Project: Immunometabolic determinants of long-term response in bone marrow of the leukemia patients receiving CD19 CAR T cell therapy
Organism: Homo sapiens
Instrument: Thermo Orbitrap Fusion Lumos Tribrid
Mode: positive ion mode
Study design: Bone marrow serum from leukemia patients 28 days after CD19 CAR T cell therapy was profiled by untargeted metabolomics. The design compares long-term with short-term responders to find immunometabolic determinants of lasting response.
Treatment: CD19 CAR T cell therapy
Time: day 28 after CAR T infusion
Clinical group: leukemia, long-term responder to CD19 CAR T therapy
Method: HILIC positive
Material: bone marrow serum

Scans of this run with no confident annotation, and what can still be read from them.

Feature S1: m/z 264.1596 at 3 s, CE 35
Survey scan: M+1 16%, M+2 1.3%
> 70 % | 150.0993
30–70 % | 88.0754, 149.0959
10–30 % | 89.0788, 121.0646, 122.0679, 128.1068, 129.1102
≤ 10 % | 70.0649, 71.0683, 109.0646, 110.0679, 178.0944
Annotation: Ion C15H22NO3+, likely [M+H]+ of C15H21NO3; structure open. Estimated probability 0.96.
Candidates for C15H21NO3 [M+H]+, with the chance of each: 1-(4-methoxyphenyl)-2-methyl-2-morpholin-4-ylpropan-1-one, COc1ccc(C(=O)C(C)(C)N2CCOCC2)cc1 (0.27); 1-(3-methoxyphenyl)-2-methyl-2-morpholin-4-ylpropan-1-one, COc1cccc(C(=O)C(C)(C)N2CCOCC2)c1 (0.05); 2-(4-methoxyphenyl)-2-methyl-1-morpholin-4-ylpropan-1-one, COc1ccc(C(C)(C)C(=O)N2CCOCC2)cc1 (0.04); not listed (0.64)
Peak formulas, by exact mass: 149.0959 = C10H13O+; 128.1068 = C7H14NO+; 121.0646 = C8H9O+; 109.0646 = C7H9O+; 88.0754 = C4H10NO+; 70.0649 = C4H8N+

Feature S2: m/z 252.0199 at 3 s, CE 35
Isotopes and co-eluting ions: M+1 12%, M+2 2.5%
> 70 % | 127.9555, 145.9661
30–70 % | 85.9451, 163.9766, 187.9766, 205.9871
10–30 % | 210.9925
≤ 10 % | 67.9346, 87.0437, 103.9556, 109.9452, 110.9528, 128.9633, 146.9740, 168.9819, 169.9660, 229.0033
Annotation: Reads as inorganic or metal-containing ion. Estimated probability 0.80.

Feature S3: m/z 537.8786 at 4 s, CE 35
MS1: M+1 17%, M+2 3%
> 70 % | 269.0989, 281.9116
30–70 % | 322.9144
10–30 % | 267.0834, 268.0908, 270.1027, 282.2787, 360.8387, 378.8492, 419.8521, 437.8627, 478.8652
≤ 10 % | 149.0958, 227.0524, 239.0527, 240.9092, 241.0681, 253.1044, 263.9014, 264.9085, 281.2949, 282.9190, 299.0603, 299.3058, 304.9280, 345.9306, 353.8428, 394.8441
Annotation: Reads as inorganic or metal-containing ion. Estimated probability 0.80.

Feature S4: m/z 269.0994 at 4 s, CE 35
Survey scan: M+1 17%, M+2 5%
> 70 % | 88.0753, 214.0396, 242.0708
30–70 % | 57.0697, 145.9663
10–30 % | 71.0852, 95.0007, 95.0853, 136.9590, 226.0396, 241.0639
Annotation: Composition C17H17OS+; not identified further. This scan alone may not settle the call. Some main peaks are unassigned, so the spectrum may be mixed.

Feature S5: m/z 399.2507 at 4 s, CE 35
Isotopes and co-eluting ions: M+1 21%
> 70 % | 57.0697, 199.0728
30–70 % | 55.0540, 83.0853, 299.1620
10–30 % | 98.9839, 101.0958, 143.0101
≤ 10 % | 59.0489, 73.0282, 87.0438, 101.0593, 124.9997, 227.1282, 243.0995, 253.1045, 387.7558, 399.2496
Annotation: Tentatively Tri(butoxyethyl)phosphate, CCCCOCCOP(=O)(OCCOCCCC)OCCOCCCC (C18H39O7P, [M+H]+). Likely class: Organic phosphoric acids and derivatives. Estimated probability 0.54.
Candidates for C18H39O7P [M+H]+, with the chance of each: Tri(butoxyethyl)phosphate, CCCCOCCOP(=O)(OCCOCCCC)OCCOCCCC (0.54); not listed (0.46)
Peak formulas, by exact mass: 399.2496 = C18H40O7P+ precursor; 199.0728 = C6H16O5P+; 143.0101 = C2H8O5P+; 124.9997 = C2H6O4P+; 101.0958 = C6H13O+; 98.9839 = H4O4P+; 83.0853 = C6H11+; 57.0697 = C4H9+; 55.0540 = C4H7+

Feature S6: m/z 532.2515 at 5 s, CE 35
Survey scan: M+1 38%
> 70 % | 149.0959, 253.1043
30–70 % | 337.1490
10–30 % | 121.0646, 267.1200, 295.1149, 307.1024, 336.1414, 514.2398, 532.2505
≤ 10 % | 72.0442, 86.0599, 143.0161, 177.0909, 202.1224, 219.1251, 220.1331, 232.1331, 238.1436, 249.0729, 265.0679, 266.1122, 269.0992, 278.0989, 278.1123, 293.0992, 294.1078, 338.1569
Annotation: Precursor loses H2O to 514.2398. Tentative formulas, best first: C26H39NNaO9+ 0.84. The first would be C26H39NO9 as [M+Na]+. If C26H39NNaO9+: peaks explained: 514.2398 C26H37NNaO8+, 338.1569 C15H25NNaO6+, 337.1490 C14H25O9+, 336.1414 C15H23NNaO6+, 295.1149 C13H20NaO6+, 293.0992 C13H18NaO6+, 269.0992 C11H18NaO6+, 267.1200 C12H20NaO5+, 265.0679 C11H14NaO6+, 253.1043 C11H18NaO5+, 238.1436 C13H20NO3+, 232.1331 C14H18NO2+, 220.1331 C13H18NO2+, 202.1224 C13H16NO+, 177.0909 C11H13O2+, 149.0959 C10H13O+, 121.0646 C8H9O+, 86.0599 C4H8NO+, 72.0442 C3H6NO+. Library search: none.

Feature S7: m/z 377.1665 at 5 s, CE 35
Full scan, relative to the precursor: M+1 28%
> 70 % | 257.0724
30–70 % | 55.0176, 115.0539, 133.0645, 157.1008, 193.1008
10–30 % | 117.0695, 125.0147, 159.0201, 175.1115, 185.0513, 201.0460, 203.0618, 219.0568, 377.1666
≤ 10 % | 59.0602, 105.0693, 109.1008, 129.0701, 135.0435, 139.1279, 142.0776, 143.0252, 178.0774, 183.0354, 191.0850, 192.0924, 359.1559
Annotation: Tentative composition C24H26O2P+.

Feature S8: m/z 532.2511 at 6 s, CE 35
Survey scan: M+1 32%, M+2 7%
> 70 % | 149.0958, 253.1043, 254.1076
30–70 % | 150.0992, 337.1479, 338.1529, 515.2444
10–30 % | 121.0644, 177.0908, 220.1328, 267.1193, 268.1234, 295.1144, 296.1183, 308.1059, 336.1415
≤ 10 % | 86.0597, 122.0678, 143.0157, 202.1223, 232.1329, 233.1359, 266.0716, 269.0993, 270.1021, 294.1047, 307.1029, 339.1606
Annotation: Fragments with one fitting formula: 149.0958 C10H13O+, 121.0644 C8H9O+, 86.0597 C4H8NO+. Tentative formulas, best first: C24H42N3O6S2+ 0.10. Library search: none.

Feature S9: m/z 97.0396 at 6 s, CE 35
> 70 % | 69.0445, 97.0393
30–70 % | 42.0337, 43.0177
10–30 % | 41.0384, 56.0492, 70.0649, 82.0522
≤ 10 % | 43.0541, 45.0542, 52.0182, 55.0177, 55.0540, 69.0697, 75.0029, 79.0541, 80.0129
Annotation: Ion C4H5N2O+, likely [M+H]+ of C4H4N2O; structure open. Estimated probability 0.90. The spectrum may be mixed.
Candidates for C4H4N2O [M+H]+, with the chance of each: 1H-imidazole-5-carbaldehyde, O=Cc1cnc[nH]1 (0.09); Pyrimidone, Oc1ncccn1 (0.03); not listed (0.88)
Peak formulas, by exact mass: 97.0393 = C4H5N2O+ precursor; 69.0445 = C3H5N2+ (CO lost); 43.0177 = C2H3O+ (C2H2N2 lost); 42.0337 = C2H4N+ (C2HNO lost); 41.0384 = C3H5+ (CN2O lost)

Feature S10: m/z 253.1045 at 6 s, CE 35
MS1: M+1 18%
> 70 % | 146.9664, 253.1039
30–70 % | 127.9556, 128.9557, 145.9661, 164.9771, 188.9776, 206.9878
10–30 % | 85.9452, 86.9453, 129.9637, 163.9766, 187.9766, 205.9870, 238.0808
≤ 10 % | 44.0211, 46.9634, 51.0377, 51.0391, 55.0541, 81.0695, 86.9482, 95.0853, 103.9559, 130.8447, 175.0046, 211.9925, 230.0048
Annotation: Fragments with one fitting formula: 95.0853 C7H11+, 81.0695 C6H9+, 55.0541 C4H7+. No confident formula. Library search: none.

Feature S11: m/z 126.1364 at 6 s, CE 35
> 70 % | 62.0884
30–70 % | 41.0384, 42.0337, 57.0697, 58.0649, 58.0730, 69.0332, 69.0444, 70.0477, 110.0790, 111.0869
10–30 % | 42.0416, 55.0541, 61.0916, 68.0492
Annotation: Precursor loses C5H8 to 58.0730. No confident formula. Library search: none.

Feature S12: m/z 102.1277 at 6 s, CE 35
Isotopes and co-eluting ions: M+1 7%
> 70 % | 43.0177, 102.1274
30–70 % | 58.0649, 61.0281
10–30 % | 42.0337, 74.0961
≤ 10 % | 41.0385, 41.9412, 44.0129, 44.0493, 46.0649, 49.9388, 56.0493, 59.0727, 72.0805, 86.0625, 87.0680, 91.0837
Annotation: Composition C6H16N+; not identified further.

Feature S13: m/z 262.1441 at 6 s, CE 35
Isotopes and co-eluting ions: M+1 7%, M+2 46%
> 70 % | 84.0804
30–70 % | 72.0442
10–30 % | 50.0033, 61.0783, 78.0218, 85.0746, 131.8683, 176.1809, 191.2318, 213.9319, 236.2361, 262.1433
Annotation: Tentative composition C15H20NO3+. This scan alone may not settle the call.

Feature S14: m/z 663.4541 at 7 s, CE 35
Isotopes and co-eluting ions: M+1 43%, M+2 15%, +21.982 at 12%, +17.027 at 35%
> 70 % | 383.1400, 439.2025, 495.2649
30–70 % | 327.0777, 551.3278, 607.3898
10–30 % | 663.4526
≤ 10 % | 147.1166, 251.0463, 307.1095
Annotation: [M+H]+ of C42H63O4P; probably Tris(2,4-di-tert-butylphenyl)phosphate, CC(C)(C)c1ccc(OP(=O)(Oc2ccc(C(C)(C)C)cc2C(C)(C)C)Oc2ccc(C(C)(C)C)cc2C(C)(C)C)c(C(C)(C)C)c1 or a near isomer. Likely class: Organic phosphoric acids and derivatives. Estimated probability 0.79.
Candidates for C42H63O4P [M+H]+, with the chance of each: Tris(2,4-di-tert-butylphenyl)phosphate, CC(C)(C)c1ccc(OP(=O)(Oc2ccc(C(C)(C)C)cc2C(C)(C)C)Oc2ccc(C(C)(C)C)cc2C(C)(C)C)c(C(C)(C)C)c1 (0.31); tris(3,5-ditert-butylphenyl) phosphate, CC(C)(C)c1cc(OP(=O)(Oc2cc(C(C)(C)C)cc(C(C)(C)C)c2)Oc2cc(C(C)(C)C)cc(C(C)(C)C)c2)cc(C(C)(C)C)c1 (0.05); tris[2-(2,4,4-trimethylpentan-2-yl)phenyl] phosphate, CC(C)(C)CC(C)(C)c1ccccc1OP(=O)(Oc1ccccc1C(C)(C)CC(C)(C)C)Oc1ccccc1C(C)(C)CC(C)(C)C (0.05); not listed (0.59)
Peak formulas, by exact mass: 663.4526 = C42H64O4P+ precursor; 607.3898 = C38H56O4P+ (C4H8 lost); 551.3278 = C34H48O4P+; 495.2649 = C30H40O4P+; 439.2025 = C26H32O4P+; 383.1400 = C22H24O4P+; 327.0777 = C18H16O4P+; 251.0463 = C12H12O4P+

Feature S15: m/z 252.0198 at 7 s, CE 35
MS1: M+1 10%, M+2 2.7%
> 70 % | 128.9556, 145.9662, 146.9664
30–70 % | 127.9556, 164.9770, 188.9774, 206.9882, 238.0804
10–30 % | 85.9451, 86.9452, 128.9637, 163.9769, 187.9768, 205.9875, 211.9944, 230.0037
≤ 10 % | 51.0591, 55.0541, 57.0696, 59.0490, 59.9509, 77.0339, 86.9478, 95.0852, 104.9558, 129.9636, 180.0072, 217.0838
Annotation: Reads as inorganic or metal-containing ion. Estimated probability 0.80.

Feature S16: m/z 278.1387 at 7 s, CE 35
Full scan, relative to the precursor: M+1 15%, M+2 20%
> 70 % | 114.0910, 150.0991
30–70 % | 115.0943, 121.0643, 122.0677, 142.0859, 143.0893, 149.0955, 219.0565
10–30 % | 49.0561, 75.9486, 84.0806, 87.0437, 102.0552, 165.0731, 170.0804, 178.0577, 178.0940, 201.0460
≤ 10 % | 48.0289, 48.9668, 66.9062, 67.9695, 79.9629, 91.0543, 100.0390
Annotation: Composition C15H20NO4+; not identified further. This scan alone may not settle the call. Some main peaks are unassigned, so the spectrum may be mixed.

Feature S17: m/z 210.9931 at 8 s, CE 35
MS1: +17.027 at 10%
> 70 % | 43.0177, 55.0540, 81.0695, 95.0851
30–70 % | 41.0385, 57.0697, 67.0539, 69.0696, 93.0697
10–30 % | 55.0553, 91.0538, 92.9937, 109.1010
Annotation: No confident formula. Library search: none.

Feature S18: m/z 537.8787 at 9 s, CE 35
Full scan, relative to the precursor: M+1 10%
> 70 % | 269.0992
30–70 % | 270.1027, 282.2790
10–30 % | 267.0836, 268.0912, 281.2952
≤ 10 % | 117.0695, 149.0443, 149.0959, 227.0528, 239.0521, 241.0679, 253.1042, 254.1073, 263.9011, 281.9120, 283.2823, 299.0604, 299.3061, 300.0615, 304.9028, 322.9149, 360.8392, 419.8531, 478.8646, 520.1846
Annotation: Reads as inorganic or metal-containing ion. This scan alone may not settle the call. Estimated probability 0.78.

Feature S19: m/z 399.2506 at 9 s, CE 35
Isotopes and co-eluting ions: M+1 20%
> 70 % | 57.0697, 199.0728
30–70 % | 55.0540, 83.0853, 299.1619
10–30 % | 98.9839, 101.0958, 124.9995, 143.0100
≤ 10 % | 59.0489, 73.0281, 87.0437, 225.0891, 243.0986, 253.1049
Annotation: Tentatively Tri(butoxyethyl)phosphate, CCCCOCCOP(=O)(OCCOCCCC)OCCOCCCC (C18H39O7P, [M+H]+). Likely class: Organic phosphoric acids and derivatives. Estimated probability 0.55.
Candidates for C18H39O7P [M+H]+, with the chance of each: Tri(butoxyethyl)phosphate, CCCCOCCOP(=O)(OCCOCCCC)OCCOCCCC (0.55); not listed (0.45)
Peak formulas, by exact mass: 199.0728 = C6H16O5P+; 143.0100 = C2H8O5P+; 124.9995 = C2H6O4P+; 101.0958 = C6H13O+; 98.9839 = H4O4P+; 83.0853 = C6H11+; 73.0281 = C3H5O2+; 59.0489 = C3H7O+; 57.0697 = C4H9+; 55.0540 = C4H7+
